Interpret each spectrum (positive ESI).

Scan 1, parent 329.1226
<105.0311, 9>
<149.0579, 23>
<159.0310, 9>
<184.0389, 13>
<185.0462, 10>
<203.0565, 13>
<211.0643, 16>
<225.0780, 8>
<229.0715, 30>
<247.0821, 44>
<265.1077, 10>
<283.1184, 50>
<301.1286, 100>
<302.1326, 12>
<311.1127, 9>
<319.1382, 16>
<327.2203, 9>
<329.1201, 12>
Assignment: Reads as metal adduct ion. Retention time: 3.3 min.

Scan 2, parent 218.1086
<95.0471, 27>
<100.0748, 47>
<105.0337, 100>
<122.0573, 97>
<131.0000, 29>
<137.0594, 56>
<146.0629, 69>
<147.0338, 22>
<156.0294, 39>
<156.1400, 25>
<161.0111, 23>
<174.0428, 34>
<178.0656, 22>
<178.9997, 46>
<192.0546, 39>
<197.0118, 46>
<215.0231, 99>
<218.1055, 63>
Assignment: Fragments with one fitting formula: 156.1400 C9H18NO+. No formula scored well. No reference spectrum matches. Retention time: 0.5 min.

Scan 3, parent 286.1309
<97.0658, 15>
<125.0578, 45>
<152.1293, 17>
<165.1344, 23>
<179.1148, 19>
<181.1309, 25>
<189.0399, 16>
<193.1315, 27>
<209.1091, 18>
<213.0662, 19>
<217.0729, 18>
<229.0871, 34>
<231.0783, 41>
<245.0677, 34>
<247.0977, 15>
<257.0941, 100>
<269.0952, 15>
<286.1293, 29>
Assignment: Ranked ion formulas (unconfirmed): C13H21ClN3O2+ 0.27. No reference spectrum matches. Retention time: 3.4 min.

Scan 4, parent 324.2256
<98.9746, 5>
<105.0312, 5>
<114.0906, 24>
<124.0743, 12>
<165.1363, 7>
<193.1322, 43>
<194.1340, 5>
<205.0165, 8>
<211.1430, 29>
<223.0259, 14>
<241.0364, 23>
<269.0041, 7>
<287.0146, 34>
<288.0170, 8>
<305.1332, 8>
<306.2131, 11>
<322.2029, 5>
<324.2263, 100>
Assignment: Tentative composition C17H30N3O3+. This scan alone may not settle the call. Retention time: 2.9 min.

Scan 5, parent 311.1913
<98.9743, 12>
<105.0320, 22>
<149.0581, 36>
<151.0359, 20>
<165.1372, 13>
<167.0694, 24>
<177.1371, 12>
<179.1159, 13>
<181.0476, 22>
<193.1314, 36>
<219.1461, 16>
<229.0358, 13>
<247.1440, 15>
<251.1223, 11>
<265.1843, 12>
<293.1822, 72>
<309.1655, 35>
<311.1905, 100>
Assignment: Losses from the precursor: H2O to 293.1822, CH2O2 to 265.1843. No formula scored well. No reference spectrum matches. Retention time: 3.2 min.

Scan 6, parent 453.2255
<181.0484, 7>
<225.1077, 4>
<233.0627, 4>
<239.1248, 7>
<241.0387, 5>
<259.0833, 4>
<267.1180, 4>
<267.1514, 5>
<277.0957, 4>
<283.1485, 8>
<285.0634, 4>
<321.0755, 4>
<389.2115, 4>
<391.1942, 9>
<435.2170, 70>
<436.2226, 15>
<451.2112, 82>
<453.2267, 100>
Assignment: Losses from the precursor: H2O to 435.2170. No formula scored well. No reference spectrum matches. Retention time: 2.9 min.

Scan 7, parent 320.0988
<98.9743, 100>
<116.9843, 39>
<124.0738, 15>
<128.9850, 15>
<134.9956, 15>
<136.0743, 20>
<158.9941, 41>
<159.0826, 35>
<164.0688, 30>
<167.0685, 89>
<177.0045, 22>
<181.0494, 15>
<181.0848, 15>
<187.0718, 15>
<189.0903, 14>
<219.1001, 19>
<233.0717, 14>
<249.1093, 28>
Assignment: Probably not a sample metabolite as such: calcium adduct ion, CaC14H20N2O4+. Retention time: 3.1 min.

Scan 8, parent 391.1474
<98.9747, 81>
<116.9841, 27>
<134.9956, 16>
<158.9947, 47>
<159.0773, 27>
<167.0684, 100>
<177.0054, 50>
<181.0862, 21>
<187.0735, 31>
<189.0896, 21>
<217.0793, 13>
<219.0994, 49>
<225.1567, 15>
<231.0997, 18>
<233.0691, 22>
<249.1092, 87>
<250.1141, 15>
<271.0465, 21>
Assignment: Probably not a sample metabolite as such: calcium adduct ion, CaC15H29NO8+. Retention time: 3.1 min.

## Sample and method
Organism: Homo sapiens
MS platform: impact
Method: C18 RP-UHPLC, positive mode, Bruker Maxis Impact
Material: Urine
Project: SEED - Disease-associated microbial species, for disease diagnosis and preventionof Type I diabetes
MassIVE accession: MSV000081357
